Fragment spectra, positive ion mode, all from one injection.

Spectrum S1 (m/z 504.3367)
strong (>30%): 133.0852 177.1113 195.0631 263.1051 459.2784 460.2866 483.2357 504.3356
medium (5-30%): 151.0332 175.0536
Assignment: Best ion formula, uncertain: C22H50NO11+. This spectrum alone may not be enough to confirm it. Eluted at 219 s.
Annotated peaks: m/z 133.0852 C6H13O3+ | m/z 177.1113 C8H17O4+ | m/z 195.0631 C10H11O4+ | m/z 459.2784 C20H43O11+ | m/z 504.3356 C22H50NO11+ precursor

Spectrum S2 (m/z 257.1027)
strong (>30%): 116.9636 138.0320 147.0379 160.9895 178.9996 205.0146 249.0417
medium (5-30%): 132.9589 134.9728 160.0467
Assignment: Likely metal adduct ion. Eluted at 219 s.

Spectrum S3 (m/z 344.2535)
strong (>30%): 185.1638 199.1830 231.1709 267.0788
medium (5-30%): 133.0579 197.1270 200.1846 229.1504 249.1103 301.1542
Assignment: Best ion formula, uncertain: C17H34N3O4+. This scan alone may not settle the call. Some main peaks are unassigned, so the spectrum may be mixed. Eluted at 226 s.

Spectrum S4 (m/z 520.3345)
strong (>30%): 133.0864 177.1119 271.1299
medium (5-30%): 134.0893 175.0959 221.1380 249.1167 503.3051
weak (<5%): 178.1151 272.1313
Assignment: [M+NH4]+ of C22H46O12, probably undecaethylene glycol, OCCOCCOCCOCCOCCOCCOCCOCCOCCOCCOCCO. This scan alone may not settle the call. Eluted at 227 s.
Structure candidates for C22H46O12 [M+NH4]+, most likely first: undecaethylene glycol, OCCOCCOCCOCCOCCOCCOCCOCCOCCOCCOCCO: 0.79 | none of these: 0.21
Annotated peaks: m/z 133.0864 C6H13O3+ (*CCOCCOCCO) | m/z 175.0959 C8H15O4+ | m/z 177.1119 C8H17O4+ (*CCOCCOCCOCCO) | m/z 221.1380 C10H21O5+ (*CCOCCOCCOCCOCCO) | m/z 271.1299 C17H19O3+ | m/z 503.3051 C22H47O12+

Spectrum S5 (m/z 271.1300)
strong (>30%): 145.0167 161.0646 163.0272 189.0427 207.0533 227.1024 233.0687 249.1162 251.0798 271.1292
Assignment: Probably not a sample metabolite as such: calcium adduct ion, CaC9H24N2O3Na+. Eluted at 228 s.

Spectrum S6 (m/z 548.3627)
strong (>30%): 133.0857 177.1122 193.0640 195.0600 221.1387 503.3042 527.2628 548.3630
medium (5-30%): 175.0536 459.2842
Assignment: Losses from the precursor: C2H7N to 503.3042. No formula scored well. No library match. Eluted at 228 s.

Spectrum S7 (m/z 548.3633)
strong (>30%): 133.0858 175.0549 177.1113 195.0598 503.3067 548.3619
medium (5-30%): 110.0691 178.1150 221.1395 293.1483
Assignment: Losses from the precursor: C2H7N to 503.3067. No formula scored well. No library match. Eluted at 230 s.

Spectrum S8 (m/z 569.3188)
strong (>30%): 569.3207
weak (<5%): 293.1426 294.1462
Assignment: Best ion formula, uncertain: C24H50NaO13+. This ion alone may not settle the call. Eluted at 238 s.

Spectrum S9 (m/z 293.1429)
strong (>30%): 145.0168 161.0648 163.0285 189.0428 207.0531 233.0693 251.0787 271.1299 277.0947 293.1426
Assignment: Probably not a sample metabolite as such: calcium adduct ion, CaC15H25O3+. Eluted at 238 s.

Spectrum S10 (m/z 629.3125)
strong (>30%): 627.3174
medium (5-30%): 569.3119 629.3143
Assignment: Best ion formula, uncertain: C26H54KO14+. This ion alone may not settle the call. Some main peaks are unassigned, so the spectrum may be mixed. Eluted at 248 s.

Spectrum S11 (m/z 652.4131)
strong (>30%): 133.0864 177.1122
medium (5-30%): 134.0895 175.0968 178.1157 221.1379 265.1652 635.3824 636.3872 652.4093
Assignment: [M+NH4]+ of C28H58O15, probably HO-PEG14-OH, OCCOCCOCCOCCOCCOCCOCCOCCOCCOCCOCCOCCOCCOCCO. Class: Organooxygen compounds. Eluted at 253 s.
Structure candidates for C28H58O15 [M+NH4]+, most likely first: HO-PEG14-OH, OCCOCCOCCOCCOCCOCCOCCOCCOCCOCCOCCOCCOCCOCCO: 0.84 | none of these: 0.16
Annotated peaks: m/z 133.0864 C6H13O3+ (*CCOCCOCCO) | m/z 175.0968 C8H15O4+ | m/z 177.1122 C8H17O4+ (*CCOCCOCCOCCO) | m/z 221.1379 C10H21O5+ (*CCOCCOCCOCCOCCO) | m/z 265.1652 C12H25O6+ (*CCOCCOCCOCCOCCOCCO) | m/z 635.3824 C28H59O15+ | m/z 652.4093 C28H62NO15+ precursor

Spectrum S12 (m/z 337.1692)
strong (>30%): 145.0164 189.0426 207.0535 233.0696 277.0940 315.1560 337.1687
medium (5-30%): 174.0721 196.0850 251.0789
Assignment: Probably not a sample metabolite as such: calcium adduct ion, CaC17H29O4+. Eluted at 253 s.

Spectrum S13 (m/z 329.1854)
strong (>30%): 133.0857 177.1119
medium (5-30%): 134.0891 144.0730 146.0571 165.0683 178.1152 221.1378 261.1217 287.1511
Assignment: Losses from the precursor: C5H8 to 261.1217. No formula scored well. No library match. Eluted at 255 s.

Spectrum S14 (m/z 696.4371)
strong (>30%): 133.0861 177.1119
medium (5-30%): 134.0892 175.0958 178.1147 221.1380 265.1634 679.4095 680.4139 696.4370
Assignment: [M+NH4]+ of C30H62O16; best candidate, uncertain: HO-PEG15-OH, OCCOCCOCCOCCOCCOCCOCCOCCOCCOCCOCCOCCOCCOCCOCCO. Class: Organooxygen compounds. Eluted at 259 s.
Structure candidates for C30H62O16 [M+NH4]+, most likely first: HO-PEG15-OH, OCCOCCOCCOCCOCCOCCOCCOCCOCCOCCOCCOCCOCCOCCOCCO: 0.70 | none of these: 0.30
Annotated peaks: m/z 133.0861 C6H13O3+ | m/z 175.0958 C8H15O4+ | m/z 177.1119 C8H17O4+ | m/z 221.1380 C10H21O5+ | m/z 265.1634 C12H25O6+ | m/z 679.4095 C30H63O16+ | m/z 696.4370 C30H66NO16+ precursor

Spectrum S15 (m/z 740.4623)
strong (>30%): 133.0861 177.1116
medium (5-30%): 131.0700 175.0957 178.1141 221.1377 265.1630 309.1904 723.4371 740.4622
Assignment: [M+NH4]+ of C32H66O17; best candidate, uncertain: HO-PEG16-OH, OCCOCCOCCOCCOCCOCCOCCOCCOCCOCCOCCOCCOCCOCCOCCOCCO. Eluted at 266 s.
Structure candidates for C32H66O17 [M+NH4]+, most likely first: HO-PEG16-OH, OCCOCCOCCOCCOCCOCCOCCOCCOCCOCCOCCOCCOCCOCCOCCOCCO: 0.67 | none of these: 0.33
Annotated peaks: m/z 131.0700 C6H11O3+ | m/z 133.0861 C6H13O3+ | m/z 175.0957 C8H15O4+ | m/z 177.1116 C8H17O4+ | m/z 221.1377 C10H21O5+ | m/z 265.1630 C12H25O6+ | m/z 309.1904 C14H29O7+ | m/z 723.4371 C32H67O17+ | m/z 740.4622 C32H70NO17+ precursor

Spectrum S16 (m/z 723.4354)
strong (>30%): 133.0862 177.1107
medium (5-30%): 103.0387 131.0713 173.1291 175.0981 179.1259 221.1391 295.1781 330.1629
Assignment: [M+H]+ of C32H66O17, probably HO-PEG16-OH, OCCOCCOCCOCCOCCOCCOCCOCCOCCOCCOCCOCCOCCOCCOCCOCCO. Eluted at 268 s.
Structure candidates for C32H66O17 [M+H]+, most likely first: HO-PEG16-OH, OCCOCCOCCOCCOCCOCCOCCOCCOCCOCCOCCOCCOCCOCCOCCOCCO: 0.85 | none of these: 0.15
Annotated peaks: m/z 103.0387 C4H7O3+ | m/z 131.0713 C6H11O3+ | m/z 133.0862 C6H13O3+ (*CCOCCOCCO) | m/z 175.0981 C8H15O4+ | m/z 177.1107 C8H17O4+ (*CCOCCOCCOCCO) | m/z 179.1259 C8H19O4+ (*CCOCCOCCOCCO) | m/z 221.1391 C10H21O5+ (*CCOCCOCCOCCOCCO) | m/z 295.1781 C13H27O7+ (*COCCOCCOCCOCCOCCOCCO)

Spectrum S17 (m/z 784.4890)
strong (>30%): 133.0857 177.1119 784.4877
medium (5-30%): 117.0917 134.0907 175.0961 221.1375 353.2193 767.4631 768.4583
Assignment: [M+NH4]+ of C34H70O18, probably HO-PEG17-OH, OCCOCCOCCOCCOCCOCCOCCOCCOCCOCCOCCOCCOCCOCCOCCOCCOCCO. This scan alone may not settle the call. Eluted at 272 s.
Structure candidates for C34H70O18 [M+NH4]+, most likely first: HO-PEG17-OH, OCCOCCOCCOCCOCCOCCOCCOCCOCCOCCOCCOCCOCCOCCOCCOCCOCCO: 0.71 | none of these: 0.29
Annotated peaks: m/z 117.0917 C6H13O2+ | m/z 133.0857 C6H13O3+ (*CCOCCOCCO) | m/z 175.0961 C8H15O4+ | m/z 177.1119 C8H17O4+ (*CCOCCOCCOCCO) | m/z 221.1375 C10H21O5+ (*CCOCCOCCOCCOCCO) | m/z 353.2193 C16H33O8+ (*CCOCCOCCOCCOCCOCCOCCOCCO) | m/z 767.4631 C34H71O18+ | m/z 768.4583 C33H70NO18+ | m/z 784.4877 C34H74NO18+ precursor

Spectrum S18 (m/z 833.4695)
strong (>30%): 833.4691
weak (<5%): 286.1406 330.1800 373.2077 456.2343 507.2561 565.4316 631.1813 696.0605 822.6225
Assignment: Best ion formula, uncertain: C36H74NaO19+. This ion alone may not settle the call. Eluted at 278 s.

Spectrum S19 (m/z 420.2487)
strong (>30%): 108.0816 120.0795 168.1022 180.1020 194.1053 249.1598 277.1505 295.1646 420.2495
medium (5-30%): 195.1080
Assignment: Best ion formula, uncertain: C22H34N3O5+. This scan alone may not settle the call. Eluted at 282 s.
Annotated peaks: m/z 108.0816 C7H10N+ | m/z 120.0795 C8H10N+ | m/z 168.1022 C9H14NO2+ | m/z 180.1020 C10H14NO2+ | m/z 249.1598 C14H21N2O2+ | m/z 295.1646 C15H23N2O4+ | m/z 420.2495 C22H34N3O5+ precursor

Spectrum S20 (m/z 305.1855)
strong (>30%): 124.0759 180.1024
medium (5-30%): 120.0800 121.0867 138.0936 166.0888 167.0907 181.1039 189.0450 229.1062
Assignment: Ion C17H25N2O3+, likely [M+H]+ of C17H24N2O3; structure open. This scan alone may not settle the call. Eluted at 285 s.
Annotated peaks: m/z 120.0800 C8H10N+ | m/z 121.0867 C5H13O3+ | m/z 124.0759 C7H10NO+ | m/z 180.1024 C10H14NO2+

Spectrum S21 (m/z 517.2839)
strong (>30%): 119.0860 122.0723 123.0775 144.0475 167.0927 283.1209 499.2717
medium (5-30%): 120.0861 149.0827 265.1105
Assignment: Losses from the precursor: H2O to 499.2717. Tentative formulas, best first: C27H41N4O4S+ (100% of fragment height). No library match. Eluted at 293 s.

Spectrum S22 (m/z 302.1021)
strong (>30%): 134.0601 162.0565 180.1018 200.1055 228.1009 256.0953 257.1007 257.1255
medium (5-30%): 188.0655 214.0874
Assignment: Best ion formula, uncertain: C16H16NO5+. Eluted at 299 s.

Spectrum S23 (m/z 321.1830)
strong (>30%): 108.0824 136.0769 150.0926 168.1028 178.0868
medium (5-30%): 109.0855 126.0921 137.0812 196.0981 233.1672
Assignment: Ion C17H25N2O4+, likely [M+H]+ of C17H24N2O4; structure open. Eluted at 305 s.
Annotated peaks: m/z 108.0824 C7H10N+ | m/z 126.0921 C7H12NO+ | m/z 136.0769 C8H10NO+ | m/z 150.0926 C9H12NO+ | m/z 168.1028 C9H14NO2+ | m/z 178.0868 C10H12NO2+ | m/z 196.0981 C10H14NO3+ | m/z 233.1672 C14H21N2O+

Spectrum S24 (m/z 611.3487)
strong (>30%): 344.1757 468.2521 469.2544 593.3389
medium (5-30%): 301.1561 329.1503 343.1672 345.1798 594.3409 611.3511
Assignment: Ion C33H47N4O7+, likely [M+H]+ of C33H46N4O7; structure open. Class: Tetrapyrroles and derivatives. This scan alone may not settle the call. Eluted at 307 s.
Annotated peaks: m/z 344.1757 C22H22N3O+ | m/z 593.3389 C33H45N4O6+ | m/z 611.3511 C33H47N4O7+ precursor

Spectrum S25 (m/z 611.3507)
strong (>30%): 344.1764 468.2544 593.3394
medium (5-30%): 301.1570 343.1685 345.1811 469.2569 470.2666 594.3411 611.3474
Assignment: Ion C33H47N4O7+, likely [M+H]+ of C33H46N4O7; structure open. Class: Tetrapyrroles and derivatives. This scan alone may not settle the call. Eluted at 308 s.
Annotated peaks: m/z 344.1764 C22H22N3O+ | m/z 593.3394 C33H45N4O6+ | m/z 611.3474 C33H47N4O7+ precursor

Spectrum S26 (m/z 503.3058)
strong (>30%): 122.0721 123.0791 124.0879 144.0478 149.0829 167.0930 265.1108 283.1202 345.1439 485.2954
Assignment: Losses from the precursor: H2O to 485.2954. Tentative formulas, best first: C27H43N4O3S+ (87% of fragment height). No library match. Eluted at 361 s.

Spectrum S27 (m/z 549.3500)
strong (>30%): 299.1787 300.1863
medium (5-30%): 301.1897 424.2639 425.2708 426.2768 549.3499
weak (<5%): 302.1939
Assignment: Best ion formula, uncertain: C32H45N4O4+. This scan alone may not settle the call. Eluted at 363 s.
Annotated peaks: m/z 425.2708 C27H37O4+ | m/z 549.3499 C32H45N4O4+ precursor

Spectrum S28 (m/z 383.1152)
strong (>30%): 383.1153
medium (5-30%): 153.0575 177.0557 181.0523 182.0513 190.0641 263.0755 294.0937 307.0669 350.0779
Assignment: Best ion formula, uncertain: C21H19O7+. This scan alone may not settle the call. Eluted at 363 s.

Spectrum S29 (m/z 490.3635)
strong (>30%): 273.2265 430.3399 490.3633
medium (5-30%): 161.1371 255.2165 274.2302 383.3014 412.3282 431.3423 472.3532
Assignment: Losses from the precursor: H2O to 472.3532, C2H4O2 to 430.3399. No formula scored well. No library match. Eluted at 367 s.

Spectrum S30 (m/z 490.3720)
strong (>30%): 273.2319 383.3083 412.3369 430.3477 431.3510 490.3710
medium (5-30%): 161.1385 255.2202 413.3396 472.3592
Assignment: Losses from the precursor: H2O to 472.3592, C2H4O2 to 430.3477. No formula scored well. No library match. Eluted at 372 s.

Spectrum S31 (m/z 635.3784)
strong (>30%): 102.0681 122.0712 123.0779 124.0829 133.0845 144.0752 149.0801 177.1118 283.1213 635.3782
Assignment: [M+H]+ of C28H58O15; best candidate, uncertain: HO-PEG14-OH, OCCOCCOCCOCCOCCOCCOCCOCCOCCOCCOCCOCCOCCOCCO. This scan alone may not settle the call. Eluted at 390 s.
Structure candidates for C28H58O15 [M+H]+, most likely first: HO-PEG14-OH, OCCOCCOCCOCCOCCOCCOCCOCCOCCOCCOCCOCCOCCOCCO: 0.60 | none of these: 0.40
Annotated peaks: m/z 133.0845 C6H13O3+ | m/z 149.0801 C6H13O4+ | m/z 177.1118 C8H17O4+ | m/z 635.3782 C28H59O15+ precursor

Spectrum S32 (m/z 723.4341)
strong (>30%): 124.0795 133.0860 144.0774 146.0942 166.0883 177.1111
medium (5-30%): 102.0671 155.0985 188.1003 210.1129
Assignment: Likely HO-PEG16-OH, OCCOCCOCCOCCOCCOCCOCCOCCOCCOCCOCCOCCOCCOCCOCCOCCO or a close isomer (C32H66O17, [M+H]+). Eluted at 395 s.
Structure candidates for C32H66O17 [M+H]+, most likely first: HO-PEG16-OH, OCCOCCOCCOCCOCCOCCOCCOCCOCCOCCOCCOCCOCCOCCOCCOCCO: 0.44 | none of these: 0.56
Annotated peaks: m/z 133.0860 C6H13O3+ | m/z 177.1111 C8H17O4+

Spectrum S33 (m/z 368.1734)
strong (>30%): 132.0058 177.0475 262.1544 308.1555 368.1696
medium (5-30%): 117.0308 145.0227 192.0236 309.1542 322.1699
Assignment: Losses from the precursor: CH2O2 to 322.1699, C2H4O2 to 308.1555. No formula scored well. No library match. Eluted at 400 s.

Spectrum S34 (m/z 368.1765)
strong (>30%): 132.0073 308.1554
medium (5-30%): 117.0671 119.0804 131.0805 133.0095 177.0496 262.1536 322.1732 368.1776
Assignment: Losses from the precursor: CH2O2 to 322.1732, C2H4O2 to 308.1554. No formula scored well. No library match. Eluted at 401 s.

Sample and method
Species: Homo sapiens
Acquired on: maXis
Study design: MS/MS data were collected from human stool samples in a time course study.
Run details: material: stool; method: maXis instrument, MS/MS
Title: Human Stool Study from Human Stool
Tags: Human, Time Course, Stool
Accession: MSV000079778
